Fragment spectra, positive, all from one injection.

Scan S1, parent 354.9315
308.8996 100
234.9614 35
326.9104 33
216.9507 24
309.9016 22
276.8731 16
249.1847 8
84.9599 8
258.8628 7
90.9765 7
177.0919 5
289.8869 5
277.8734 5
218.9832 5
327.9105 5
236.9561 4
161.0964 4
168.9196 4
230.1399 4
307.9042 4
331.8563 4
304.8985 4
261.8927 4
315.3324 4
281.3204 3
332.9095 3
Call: Reads as inorganic or metal-containing ion. (p = 0.80). It comes off at 26 s.

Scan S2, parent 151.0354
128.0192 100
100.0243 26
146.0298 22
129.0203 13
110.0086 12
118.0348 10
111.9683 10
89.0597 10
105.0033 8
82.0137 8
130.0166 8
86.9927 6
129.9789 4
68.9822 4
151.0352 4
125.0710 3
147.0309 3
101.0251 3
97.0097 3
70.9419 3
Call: Probably not a sample metabolite as such: magnesium adduct ion, MgC5H7N2O2+. (p = 0.79). It comes off at 39 s.

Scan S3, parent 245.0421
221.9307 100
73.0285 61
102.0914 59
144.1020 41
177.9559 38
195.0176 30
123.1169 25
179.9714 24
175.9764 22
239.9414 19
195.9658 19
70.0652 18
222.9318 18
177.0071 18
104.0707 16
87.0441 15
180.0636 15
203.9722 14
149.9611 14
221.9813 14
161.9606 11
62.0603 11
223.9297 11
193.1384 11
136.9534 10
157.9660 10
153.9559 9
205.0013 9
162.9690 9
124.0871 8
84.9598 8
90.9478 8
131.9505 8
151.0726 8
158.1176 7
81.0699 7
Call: By mass alone: 124.0871 C6H10N3+, 104.0707 C4H10NO2+, 87.0441 C4H7O2+, 73.0285 C3H5O2+, 70.0652 C4H8N+, 62.0603 C2H8NO+. It comes off at 39 s.

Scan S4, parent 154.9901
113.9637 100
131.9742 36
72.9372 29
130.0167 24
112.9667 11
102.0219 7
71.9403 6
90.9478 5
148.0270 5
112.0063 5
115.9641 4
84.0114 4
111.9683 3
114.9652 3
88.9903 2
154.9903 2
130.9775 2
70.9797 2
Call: Reads as inorganic or metal-containing ion. (p = 0.80). It comes off at 29 s.

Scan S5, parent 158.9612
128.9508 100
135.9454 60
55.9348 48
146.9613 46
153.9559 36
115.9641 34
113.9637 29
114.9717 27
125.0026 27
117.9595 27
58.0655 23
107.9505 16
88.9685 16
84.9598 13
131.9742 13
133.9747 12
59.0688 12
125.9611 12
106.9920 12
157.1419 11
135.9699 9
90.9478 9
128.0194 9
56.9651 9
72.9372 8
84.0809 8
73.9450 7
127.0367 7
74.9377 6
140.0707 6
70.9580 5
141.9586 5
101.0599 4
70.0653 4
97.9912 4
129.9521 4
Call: Reads as inorganic or metal-containing ion. (p = 0.80). It comes off at 31 s.

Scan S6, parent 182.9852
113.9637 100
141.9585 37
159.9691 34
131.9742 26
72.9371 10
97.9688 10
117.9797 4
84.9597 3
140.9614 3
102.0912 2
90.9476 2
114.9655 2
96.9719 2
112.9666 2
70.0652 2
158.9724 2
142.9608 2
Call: Reads as inorganic or metal-containing ion. (p = 0.80). It comes off at 41 s.

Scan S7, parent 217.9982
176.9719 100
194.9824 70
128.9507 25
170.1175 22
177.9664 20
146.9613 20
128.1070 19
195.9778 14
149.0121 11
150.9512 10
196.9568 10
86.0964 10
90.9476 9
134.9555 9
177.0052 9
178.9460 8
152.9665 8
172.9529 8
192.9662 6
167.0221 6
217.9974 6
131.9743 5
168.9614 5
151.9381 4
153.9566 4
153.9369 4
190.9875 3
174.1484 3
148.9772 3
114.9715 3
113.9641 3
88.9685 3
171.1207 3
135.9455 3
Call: Reads as inorganic or metal-containing ion. (p = 0.80). It comes off at 21 s.

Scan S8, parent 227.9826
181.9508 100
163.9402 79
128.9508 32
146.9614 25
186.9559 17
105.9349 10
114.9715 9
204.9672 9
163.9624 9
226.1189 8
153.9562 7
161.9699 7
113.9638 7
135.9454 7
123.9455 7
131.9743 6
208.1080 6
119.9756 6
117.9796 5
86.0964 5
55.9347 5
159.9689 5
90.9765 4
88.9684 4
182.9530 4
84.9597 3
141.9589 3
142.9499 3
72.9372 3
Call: Reads as inorganic or metal-containing ion. (p = 0.80). It comes off at 31 s.

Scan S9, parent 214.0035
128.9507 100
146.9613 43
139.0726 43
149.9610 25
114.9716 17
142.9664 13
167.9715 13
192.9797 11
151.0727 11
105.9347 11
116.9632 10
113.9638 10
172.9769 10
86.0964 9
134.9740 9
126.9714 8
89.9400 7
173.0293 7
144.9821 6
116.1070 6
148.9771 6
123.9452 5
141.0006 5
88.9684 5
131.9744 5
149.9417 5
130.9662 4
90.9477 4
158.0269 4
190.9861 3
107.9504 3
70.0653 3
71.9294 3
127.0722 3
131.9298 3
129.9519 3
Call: Reads as inorganic or metal-containing ion. (p = 0.80). It comes off at 34 s.

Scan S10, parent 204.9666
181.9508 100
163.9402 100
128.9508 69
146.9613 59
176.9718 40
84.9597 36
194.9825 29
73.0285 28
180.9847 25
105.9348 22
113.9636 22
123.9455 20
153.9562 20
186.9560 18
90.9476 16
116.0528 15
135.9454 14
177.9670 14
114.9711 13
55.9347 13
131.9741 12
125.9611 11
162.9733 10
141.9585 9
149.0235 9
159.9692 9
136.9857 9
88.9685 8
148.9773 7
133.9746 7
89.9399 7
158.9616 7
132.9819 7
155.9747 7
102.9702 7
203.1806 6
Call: Reads as inorganic or metal-containing ion. (p = 0.80). It comes off at 21 s.

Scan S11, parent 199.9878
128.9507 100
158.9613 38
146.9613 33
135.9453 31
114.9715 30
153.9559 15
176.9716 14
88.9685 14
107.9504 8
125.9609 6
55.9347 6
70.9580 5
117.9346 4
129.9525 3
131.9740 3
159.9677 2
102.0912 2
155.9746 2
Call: Reads as inorganic or metal-containing ion. (p = 0.80). It comes off at 29 s.

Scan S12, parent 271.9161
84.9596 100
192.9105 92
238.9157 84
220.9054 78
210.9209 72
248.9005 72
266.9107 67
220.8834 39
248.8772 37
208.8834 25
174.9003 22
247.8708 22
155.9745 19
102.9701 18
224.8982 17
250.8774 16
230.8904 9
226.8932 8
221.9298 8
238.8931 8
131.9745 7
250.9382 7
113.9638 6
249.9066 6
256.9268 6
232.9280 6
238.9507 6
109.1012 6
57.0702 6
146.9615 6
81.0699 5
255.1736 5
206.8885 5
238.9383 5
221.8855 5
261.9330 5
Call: Reads as inorganic or metal-containing ion. (p = 0.80). It comes off at 23 s.

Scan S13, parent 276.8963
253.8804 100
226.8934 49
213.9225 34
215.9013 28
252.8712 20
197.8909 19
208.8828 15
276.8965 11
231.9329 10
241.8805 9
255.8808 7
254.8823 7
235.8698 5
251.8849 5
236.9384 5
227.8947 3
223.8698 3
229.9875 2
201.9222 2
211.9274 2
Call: Reads as inorganic or metal-containing ion. (p = 0.80). It comes off at 24 s.

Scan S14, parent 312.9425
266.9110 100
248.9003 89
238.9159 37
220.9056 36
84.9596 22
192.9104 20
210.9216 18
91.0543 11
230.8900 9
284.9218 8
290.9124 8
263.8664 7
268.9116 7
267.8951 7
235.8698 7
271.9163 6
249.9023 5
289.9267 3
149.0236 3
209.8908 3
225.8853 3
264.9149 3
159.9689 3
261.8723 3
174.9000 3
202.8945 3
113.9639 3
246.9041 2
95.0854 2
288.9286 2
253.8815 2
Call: Reads as inorganic or metal-containing ion. (p = 0.80). It comes off at 21 s.

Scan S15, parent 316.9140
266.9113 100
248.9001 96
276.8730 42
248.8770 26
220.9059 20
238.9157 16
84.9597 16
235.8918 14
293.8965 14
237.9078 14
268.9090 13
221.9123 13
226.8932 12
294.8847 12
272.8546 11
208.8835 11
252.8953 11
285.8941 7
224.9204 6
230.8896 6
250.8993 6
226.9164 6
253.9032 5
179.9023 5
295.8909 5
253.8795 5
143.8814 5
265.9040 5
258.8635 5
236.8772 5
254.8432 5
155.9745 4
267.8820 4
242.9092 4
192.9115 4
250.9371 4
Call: Reads as inorganic or metal-containing ion. (p = 0.80). It comes off at 24 s.

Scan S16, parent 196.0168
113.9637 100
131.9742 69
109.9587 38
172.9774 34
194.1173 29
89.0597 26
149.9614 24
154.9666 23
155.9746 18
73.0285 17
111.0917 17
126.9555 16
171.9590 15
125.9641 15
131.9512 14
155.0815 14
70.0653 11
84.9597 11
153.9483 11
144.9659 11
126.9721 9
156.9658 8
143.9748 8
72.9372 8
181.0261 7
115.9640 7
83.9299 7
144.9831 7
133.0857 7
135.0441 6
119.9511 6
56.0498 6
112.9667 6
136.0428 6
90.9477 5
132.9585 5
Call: Reads as inorganic or metal-containing ion. (p = 0.65). It comes off at 39 s.

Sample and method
Listed for the study as a whole: Alternaria sp. CIGOM4, Penicillium echinulatum CONTIG4, Biatriospora sp. CIGOM2, Penicillium sp. CIGOM10
Acquired on: Q Exactive Plus
Study design: Fungal strains from deep-sea sediments of the Gulf of Mexico were grown on rice medium under different temperature and light conditions (OSMAC) to explore chemical diversity and antimicrobial potential. Extracts were profiled by LC-MS/MS and molecular networking.
Extract: methanol-chloroform 1:1, defatted with hexane
Material: fungal solid rice culture extract
Data set: SELECTED DEEP SEA SEDIMENT FUNGI CIGOM 20211012
